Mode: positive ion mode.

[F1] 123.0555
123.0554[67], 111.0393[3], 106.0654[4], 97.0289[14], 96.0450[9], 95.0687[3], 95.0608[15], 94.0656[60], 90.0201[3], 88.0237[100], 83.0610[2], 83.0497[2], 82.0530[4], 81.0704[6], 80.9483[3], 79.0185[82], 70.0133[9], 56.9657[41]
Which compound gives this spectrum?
Precursor loses CO to 95.0608. Ion C6H7N2O+, likely [M+H]+ of C6H6N2O; structure open. Some main peaks are unassigned, so the spectrum may be mixed. Eluted at 1153 s.

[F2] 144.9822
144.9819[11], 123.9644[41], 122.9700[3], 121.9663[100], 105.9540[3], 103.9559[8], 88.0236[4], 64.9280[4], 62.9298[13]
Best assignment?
Likely inorganic or metal-containing ion. Confidence 0.80. Eluted at 1153 s.

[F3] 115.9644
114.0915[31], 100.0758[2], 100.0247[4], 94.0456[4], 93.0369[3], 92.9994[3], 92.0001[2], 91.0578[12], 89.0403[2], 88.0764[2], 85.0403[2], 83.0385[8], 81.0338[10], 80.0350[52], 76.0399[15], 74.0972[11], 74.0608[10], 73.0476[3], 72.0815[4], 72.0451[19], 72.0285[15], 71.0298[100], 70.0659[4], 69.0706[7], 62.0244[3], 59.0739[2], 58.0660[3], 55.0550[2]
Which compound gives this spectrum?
Not annotated. Eluted at 1154 s.

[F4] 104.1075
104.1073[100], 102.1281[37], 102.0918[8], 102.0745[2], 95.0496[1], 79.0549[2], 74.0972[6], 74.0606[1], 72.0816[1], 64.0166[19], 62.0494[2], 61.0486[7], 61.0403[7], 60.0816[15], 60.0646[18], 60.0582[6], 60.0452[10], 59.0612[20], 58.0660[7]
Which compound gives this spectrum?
Precursor loses CH2O to 74.0972, C2H6O to 58.0660. Ion formula probably C5H14NO+. This spectrum alone may not be enough to confirm it. Eluted at 1154 s.

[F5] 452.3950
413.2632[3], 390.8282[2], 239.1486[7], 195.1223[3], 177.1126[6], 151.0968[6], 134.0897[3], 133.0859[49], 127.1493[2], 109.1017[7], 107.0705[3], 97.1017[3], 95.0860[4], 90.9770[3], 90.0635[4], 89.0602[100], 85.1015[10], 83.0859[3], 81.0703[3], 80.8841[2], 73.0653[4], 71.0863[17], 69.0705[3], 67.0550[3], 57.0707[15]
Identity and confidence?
[M+NH4]+ of C24H50O6; a weak lead is CCCCCCCCCCCCCCOCCOCCOCCOCCOCCO or something close to it. Likely class: Organooxygen compounds. Confidence 0.54. Eluted at 1155 s.
Possible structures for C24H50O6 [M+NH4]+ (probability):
  0.54 CCCCCCCCCCCCCCOCCOCCOCCOCCOCCO
  0.46 not listed

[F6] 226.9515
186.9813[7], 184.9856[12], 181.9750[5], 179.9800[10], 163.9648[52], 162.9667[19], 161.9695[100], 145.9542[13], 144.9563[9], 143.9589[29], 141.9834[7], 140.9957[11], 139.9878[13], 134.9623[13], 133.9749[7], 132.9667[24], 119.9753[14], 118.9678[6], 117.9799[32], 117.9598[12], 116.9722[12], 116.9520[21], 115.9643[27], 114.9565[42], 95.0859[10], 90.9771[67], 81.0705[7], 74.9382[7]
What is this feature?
Likely inorganic or metal-containing ion. Confidence 0.80. Eluted at 1157 s.

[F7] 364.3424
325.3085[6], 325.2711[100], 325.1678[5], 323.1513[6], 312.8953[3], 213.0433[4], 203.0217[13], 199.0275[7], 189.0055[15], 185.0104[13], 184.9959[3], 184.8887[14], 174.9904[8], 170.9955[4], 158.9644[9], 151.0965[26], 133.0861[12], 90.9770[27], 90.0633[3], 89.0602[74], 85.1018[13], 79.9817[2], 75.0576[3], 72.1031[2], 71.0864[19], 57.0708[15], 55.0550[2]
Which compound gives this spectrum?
Ion formula probably C20H46NO4+. Eluted at 1157 s.

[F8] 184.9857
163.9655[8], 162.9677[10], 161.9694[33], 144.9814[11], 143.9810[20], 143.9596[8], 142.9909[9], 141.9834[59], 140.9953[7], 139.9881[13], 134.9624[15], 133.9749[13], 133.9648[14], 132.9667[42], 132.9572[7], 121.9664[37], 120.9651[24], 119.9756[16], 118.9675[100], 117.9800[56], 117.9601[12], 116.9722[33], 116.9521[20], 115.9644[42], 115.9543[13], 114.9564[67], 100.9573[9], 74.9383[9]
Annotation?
Likely inorganic or metal-containing ion. Confidence 0.80. Eluted at 1158 s.

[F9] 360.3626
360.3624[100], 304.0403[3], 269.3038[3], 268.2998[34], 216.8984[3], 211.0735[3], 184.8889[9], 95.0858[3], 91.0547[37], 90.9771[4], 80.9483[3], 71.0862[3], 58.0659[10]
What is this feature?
[M]+ of C25H46N; probably Cetalkonium, CCCCCCCCCCCCCCCC[N+](C)(C)Cc1ccccc1 or a near isomer. Likely class: Benzene and substituted derivatives. Confidence 0.89. Eluted at 1158 s.
Possible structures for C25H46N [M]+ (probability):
  0.89 Cetalkonium, CCCCCCCCCCCCCCCC[N+](C)(C)Cc1ccccc1
  0.11 not listed

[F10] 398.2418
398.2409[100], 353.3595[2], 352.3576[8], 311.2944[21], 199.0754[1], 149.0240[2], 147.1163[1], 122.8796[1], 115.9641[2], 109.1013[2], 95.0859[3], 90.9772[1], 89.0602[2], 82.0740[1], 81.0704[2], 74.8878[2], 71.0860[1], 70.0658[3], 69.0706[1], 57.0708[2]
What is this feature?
Ion formula probably C21H33N3NaO3+. Another ion of the same compound would help confirm this. Eluted at 1158 s.

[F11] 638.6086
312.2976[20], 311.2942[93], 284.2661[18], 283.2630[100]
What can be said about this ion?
Ion formula probably C40H80NO4+. Confidence 0.85. Eluted at 1159 s.

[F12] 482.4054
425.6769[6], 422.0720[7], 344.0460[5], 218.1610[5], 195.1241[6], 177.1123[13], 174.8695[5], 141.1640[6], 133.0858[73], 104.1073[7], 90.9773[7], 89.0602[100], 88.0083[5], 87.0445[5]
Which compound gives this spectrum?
Ion C25H56NO7+, likely [M+NH4]+ of C25H52O7; structure open. Confidence 0.85. Eluted at 1159 s.
Possible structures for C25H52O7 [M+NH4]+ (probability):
  0.14 CCCCCCCCCCCCCOCCOCCOCCOCCOCCOCCO
  0.08 CCCCCCCCCCCC(C)OCCOCCOCCOCCOCCOCCO (in silico)
  0.78 not listed

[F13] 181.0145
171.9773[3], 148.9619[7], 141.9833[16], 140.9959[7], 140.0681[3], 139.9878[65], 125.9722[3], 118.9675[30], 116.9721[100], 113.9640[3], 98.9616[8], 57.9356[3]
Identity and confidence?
Likely inorganic or metal-containing ion. Confidence 0.80. Eluted at 1160 s.

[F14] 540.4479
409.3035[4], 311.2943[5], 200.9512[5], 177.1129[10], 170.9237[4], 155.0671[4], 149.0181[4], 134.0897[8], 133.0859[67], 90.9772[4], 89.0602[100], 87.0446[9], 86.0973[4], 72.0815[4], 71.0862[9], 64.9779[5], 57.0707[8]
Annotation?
Ion C28H62NO8+, likely [M+NH4]+ of C28H58O8; structure open. Confidence 0.89. Eluted at 1161 s.
Possible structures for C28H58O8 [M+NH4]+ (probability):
  0.21 CCCCCCCCCCCCCCOCCOCCOCCOCCOCCOCCOCCO
  0.08 CCCCCCCCCCCCC(C)OCCOCCOCCOCCOCCOCCOCCO (in silico)
  0.71 not listed

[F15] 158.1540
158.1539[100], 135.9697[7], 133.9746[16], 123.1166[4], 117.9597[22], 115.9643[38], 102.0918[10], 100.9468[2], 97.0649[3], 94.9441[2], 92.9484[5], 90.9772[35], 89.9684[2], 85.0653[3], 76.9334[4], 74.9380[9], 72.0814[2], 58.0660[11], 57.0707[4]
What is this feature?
Precursor loses C4H8 to 102.0918. Ion formula probably C9H20NO+. Eluted at 1161 s.

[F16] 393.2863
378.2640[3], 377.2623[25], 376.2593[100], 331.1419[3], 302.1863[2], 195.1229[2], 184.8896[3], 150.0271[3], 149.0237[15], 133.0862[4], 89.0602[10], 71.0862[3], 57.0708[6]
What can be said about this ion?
Precursor loses NH3 to 376.2593. Ion formula probably C21H37N4O3+. Confidence 0.64. Eluted at 1162 s.
Possible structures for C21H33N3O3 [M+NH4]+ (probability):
  0.25 CC(C)(C)C(=O)Nc1cc(NC(=O)C(C)(C)C)cc(NC(=O)C(C)(C)C)c1
  0.75 not listed

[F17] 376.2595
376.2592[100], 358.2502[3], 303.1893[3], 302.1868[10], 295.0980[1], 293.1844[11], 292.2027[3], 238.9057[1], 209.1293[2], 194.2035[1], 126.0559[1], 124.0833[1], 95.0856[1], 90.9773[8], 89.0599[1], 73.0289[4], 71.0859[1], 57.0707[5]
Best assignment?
Precursor loses H2O to 358.2502. Ion formula probably C21H34N3O3+. Confidence 0.88. Eluted at 1162 s.

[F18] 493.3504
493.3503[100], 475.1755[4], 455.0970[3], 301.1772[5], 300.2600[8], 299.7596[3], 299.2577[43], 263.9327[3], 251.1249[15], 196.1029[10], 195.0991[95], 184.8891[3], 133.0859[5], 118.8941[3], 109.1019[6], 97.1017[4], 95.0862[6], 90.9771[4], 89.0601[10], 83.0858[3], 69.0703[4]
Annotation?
Ion formula probably C27H50NaO6+. Eluted at 1163 s.

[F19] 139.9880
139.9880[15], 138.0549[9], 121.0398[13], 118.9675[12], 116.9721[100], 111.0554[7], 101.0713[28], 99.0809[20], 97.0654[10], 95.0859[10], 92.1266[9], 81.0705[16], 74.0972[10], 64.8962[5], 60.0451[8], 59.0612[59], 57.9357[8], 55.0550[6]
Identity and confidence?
No annotation. Eluted at 1164 s.

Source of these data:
Species: Streptomyces nojiriensis
Instrument: Q Exactive HF
Study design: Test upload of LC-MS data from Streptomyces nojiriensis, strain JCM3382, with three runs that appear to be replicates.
Run details: strain: JCM3382
Dataset: Test upload 20210730 test Data set
Keywords: none
MassIVE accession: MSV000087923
